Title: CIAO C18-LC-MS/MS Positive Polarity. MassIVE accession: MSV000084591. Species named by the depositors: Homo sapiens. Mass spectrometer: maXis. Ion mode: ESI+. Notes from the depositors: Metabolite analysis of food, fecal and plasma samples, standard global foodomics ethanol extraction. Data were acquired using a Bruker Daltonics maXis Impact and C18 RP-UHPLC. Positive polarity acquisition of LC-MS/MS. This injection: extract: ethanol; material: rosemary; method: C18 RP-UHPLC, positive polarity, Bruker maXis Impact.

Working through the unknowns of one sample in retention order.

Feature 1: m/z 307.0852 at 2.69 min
[105.0710[21] = C8H9+; 107.0862[28] = C8H11+ (loss of C4H8O7S); 121.0650[20] = C8H9O+ (loss of C4H10O6S); 121.1028[18] = C9H13+ (loss of C3H6O7S); 131.0861[100] = C10H11+ (loss of C2H8O7S); 145.1020[46] = C11H13+ (loss of CH6O7S); 149.0967[80] = C10H13O+ (loss of C2H6O6S); 163.1120[25] = C11H15O+ (loss of CH4O6S); 191.1069[26]; 209.1185[17] = C12H17O3+ (loss of H2O4S)]
Ion formula probably C12H19O7S+.
Chance of each structure for C12H18O7S [M+H]+: Sulfo jasmonate, O=C(O)CC1CCC(=O)C1CC=CCCOS(=O)(=O)O: 0.23 | CC(C=CCC1C(=O)CCC1CC(=O)O)OS(=O)(=O)O: 0.06 | other: 0.71

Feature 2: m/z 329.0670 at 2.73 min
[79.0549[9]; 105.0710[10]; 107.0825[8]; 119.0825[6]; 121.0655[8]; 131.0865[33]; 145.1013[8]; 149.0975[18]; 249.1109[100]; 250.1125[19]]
Precursor loses SO3 to 249.1109. Low-mass fragments fit 145.1013 C11H13+, 105.0710 C8H9+, 79.0549 C6H7+. Formula: undetermined. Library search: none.

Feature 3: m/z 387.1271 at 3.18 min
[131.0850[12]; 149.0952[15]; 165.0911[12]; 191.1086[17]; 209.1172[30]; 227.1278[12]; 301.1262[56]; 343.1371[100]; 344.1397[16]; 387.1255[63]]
Precursor loses CO2 to 343.1371, C3H2O3 to 301.1262. Formula: undetermined. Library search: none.

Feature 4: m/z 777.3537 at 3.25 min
[149.0965[6] = C10H13O+; 167.1075[8] = C10H15O2+; 191.1084[19] = C12H15O2+; 207.1393[6] = C13H19O2+; 209.1179[44] = C12H17O3+; 210.1221[6]; 227.1284[100] = C12H19O4+; 228.1316[9]; 387.1271[9] = C24H19O5+; 411.1640[14] = C27H23O4+]
Ion formula probably C36H57O18+.
Chance of each structure for C18H28O9 [2M+H]+: 12:4+3O fatty acyl hexoside, O=C(O)CC1CCC(=O)C1CC=CCCOC1OC(CO)C(O)C(O)C1O: 0.30 | CC=CC(CC1C(=O)CCC1CC(=O)O)OC1OC(CO)C(O)C(O)C1O: 0.08 | other: 0.62

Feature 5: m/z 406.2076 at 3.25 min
[131.0863[47] = C10H11+; 145.1020[34] = C11H13+; 149.0975[63] = C10H13O+; 163.1115[28] = C11H15O+; 165.0926[22] = C10H13O2+; 167.1071[46] = C10H15O2+; 191.1080[100] = C12H15O2+; 209.1177[98] = C12H17O3+ (loss of C6H15NO6); 227.1289[38] = C12H19O4+ (loss of C6H13NO5); 367.1080[34]]
[M+NH4]+ of C18H28O9; a weak lead is 12:4+3O fatty acyl hexoside, O=C(O)CC1CCC(=O)C1CC=CCCOC1OC(CO)C(O)C(O)C1O or something close to it.
Chance of each structure for C18H28O9 [M+NH4]+: 12:4+3O fatty acyl hexoside, O=C(O)CC1CCC(=O)C1CC=CCCOC1OC(CO)C(O)C(O)C1O: 0.32 | beta-Glucopyranosyl-11-hydroxyjasmonic acid, CC(C=CCC1C(=O)CCC1CC(=O)O)OC1OC(CO)C(O)C(O)C1O: 0.09 | O=C(O)CC1CCC(=O)C1CC=CCCOC1C(CO)OC(O)C(O)C1O: 0.06 | CC(C=CCC1C(=O)CCC1CC(=O)O)OC1(O)C(CO)OCC(O)C1O: 0.03 | other: 0.50

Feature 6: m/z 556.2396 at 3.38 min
[119.0505[29] = C8H7O+; 131.0504[100] = C9H7O+; 137.0604[50]; 147.0460[28]; 151.0759[44] = C9H11O2+; 161.0604[67] = C10H9O2+; 163.0763[49] = C10H11O2+; 175.0770[22] = C11H11O2+; 179.0713[45] = C10H11O3+; 399.1424[27]]
[M+NH4]+ of C26H34O12; a weak lead is COc1cc(C(OC2OC(CO)C(O)C(O)C2O)C(CO)Oc2ccc(C=CCO)cc2OC)ccc1O or something close to it.
Chance of each structure for C26H34O12 [M+NH4]+: Citrusin A, COc1cc(C=CCO)ccc1OC(CO)C(O)c1ccc(OC2OC(CO)C(O)C(O)C2O)c(OC)c1: 0.30 | COc1ccc(C(OC2OC(CO)C(O)C(O)C2O)C(CO)Oc2ccc(C=CCO)cc2OC)cc1O: 0.13 | COc1cc(C(OC2OC(CO)C(O)C(O)C2O)C(CO)Oc2ccc(C=CCO)cc2OC)ccc1O: 0.11 | COc1cc(C(O)C(CO)Oc2ccc(C=CCOC3OC(CO)C(O)C(O)C3O)cc2OC)ccc1O: 0.07 | COc1cc(C(O)C(COC2OC(CO)C(O)C(O)C2O)Oc2ccc(C=CCO)cc2OC)ccc1O: 0.07 | other: 0.32

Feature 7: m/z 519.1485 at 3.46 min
[121.0289[4] = C7H5O2+; 131.0503[23] = C9H7O+; 132.0505[4]; 161.0614[5] = C10H9O2+; 163.0406[6] = C9H7O3+; 163.0762[10] = C10H11O2+; 501.1342[14]; 502.1393[5]; 517.2271[6]; 519.1470[100] = C23H28NaO12+ (precursor)]
Ion formula probably C23H28NaO12+.

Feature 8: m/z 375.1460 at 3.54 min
[109.0673[9]; 119.0496[34] = C8H7O+; 133.0663[22] = C9H9O+; 135.1216[11]; 146.0379[10]; 147.0448[100] = C9H7O2+; 161.0608[72] = C10H9O2+; 167.0724[12]; 179.0710[94] = C10H11O3+ (loss of C10H12O4); 180.0771[12]]
Ion C20H23O7+, likely [M+H]+ of C20H22O7; structure open.
Chance of each structure for C20H22O7 [M+H]+: Erythro-Guaiacylglycerol-beta-coniferyl aldehyde ether, COc1cc(C(O)C(CO)Oc2ccc(C=CC=O)cc2OC)ccc1O: 0.21 | COc1cc(C(O)C(O)COc2ccc(C=CC=O)cc2OC)ccc1O: 0.12 | other: 0.67

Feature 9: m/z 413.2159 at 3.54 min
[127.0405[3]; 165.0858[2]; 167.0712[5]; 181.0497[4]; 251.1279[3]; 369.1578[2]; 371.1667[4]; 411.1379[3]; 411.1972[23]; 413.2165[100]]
Low-mass fragments fit 127.0405 C6H7O3+. Formula: undetermined. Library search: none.

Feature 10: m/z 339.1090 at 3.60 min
[81.0353[11]; 85.0302[18]; 91.0551[100] = C7H7+; 92.0586[8]; 109.0319[9]; 129.0734[7]; 131.0489[9] = C9H7O+; 137.0574[7]; 161.0595[8] = C10H9O2+ (loss of C6H10O6); 181.0523[10]]
The ion is C16H19O8+. A better scan would help confirm this.
Chance of each structure for C16H20O9 [M+H-H2O]+: O=C(O)CC(=O)OCC1OC(OCc2ccccc2)C(O)C(O)C1O: 0.30 | other: 0.70

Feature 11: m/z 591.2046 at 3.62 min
[219.0630[8] = C10H12NaO4+; 232.0712[44] = C11H13NaO4+•; 233.0771[5]; 351.1053[31] = C15H20NaO8+; 365.1222[27] = C16H22NaO8+; 366.1226[6]; 381.1177[5]; 429.1528[21] = C21H26NaO8+ (loss of C6H10O5); 430.1565[7]; 591.2040[100] = C27H36NaO13+ (precursor)]
[M+Na]+ of C27H36O13; a weak lead is Citrusin B, COc1cc(C(O)C(CO)Oc2c(OC)cc(C=CCO)cc2OC)ccc1OC1OC(CO)C(O)C(O)C1O or something close to it. Class: Lignan glycosides.
Chance of each structure for C27H36O13 [M+Na]+: Citrusin B, COc1cc(C(O)C(CO)Oc2c(OC)cc(C=CCO)cc2OC)ccc1OC1OC(CO)C(O)C(O)C1O: 0.59 | other: 0.41

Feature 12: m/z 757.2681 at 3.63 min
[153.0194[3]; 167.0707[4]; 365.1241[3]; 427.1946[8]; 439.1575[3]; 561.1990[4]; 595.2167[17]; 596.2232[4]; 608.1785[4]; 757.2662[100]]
Precursor loses C6H10O5 to 595.2167. Ranked ion formulas (unconfirmed): C36H44F3O14+ (score 0.77, explains 100%); C36H46NaO16+ (score 0.12, explains 100%); C33H45N2O18+ (score 0.10, explains 100%). The first would be C36H43F3O14 as [M+H]+. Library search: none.

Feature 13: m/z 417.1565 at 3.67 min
[133.0660[28] = C9H9O+; 145.0656[11] = C10H9O+; 161.0611[47] = C10H9O2+; 167.0710[100] = C9H11O3+; 168.0736[10]; 173.0605[32] = C11H9O2+; 181.0500[27] = C9H9O4+; 193.0866[13] = C11H13O3+; 205.0870[20] = C12H13O3+; 217.0876[13] = C13H13O3+]
Ion C22H25O8+, likely [M+H]+ of C22H24O8; structure open.

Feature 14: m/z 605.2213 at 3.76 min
[131.0495[4] = C9H7O+; 137.0586[3]; 161.0608[3] = C10H9O2+; 189.0540[5] = C9H10NaO3+; 249.1121[3]; 250.1155[5]; 442.1617[4] = C22H27NaO8+•; 443.1711[19] = C22H28NaO8+ (loss of C6H10O5); 444.1689[6]; 605.2205[100] = C28H38NaO13+ (precursor)]
Ion C28H38NaO13+, likely [M+Na]+ of C28H38O13; structure open.
Chance of each structure for C28H38O13 [M+Na]+: 5,5'-Dimethoxylariciresinol 4-O-glucoside, COc1cc(CC2COC(c3cc(OC)c(OC4OC(CO)C(O)C(O)C4O)c(OC)c3)C2CO)cc(OC)c1O: 0.32 | Tortoside B (Manglieside E), COc1cc(C2OCC(Cc3cc(OC)c(OC4OC(CO)C(O)C(O)C4O)c(OC)c3)C2CO)cc(OC)c1O: 0.18 | COc1cc(C2c3cc(OC)c(OC)c(O)c3CC(CO)C2CO)cc(OC)c1OC1OC(CO)C(O)C(O)C1O: 0.07 | other: 0.43

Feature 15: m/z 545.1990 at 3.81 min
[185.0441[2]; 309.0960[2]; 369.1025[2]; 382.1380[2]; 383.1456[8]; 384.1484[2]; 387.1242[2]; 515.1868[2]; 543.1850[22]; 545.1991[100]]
Ion formula probably C26H34NaO11+.
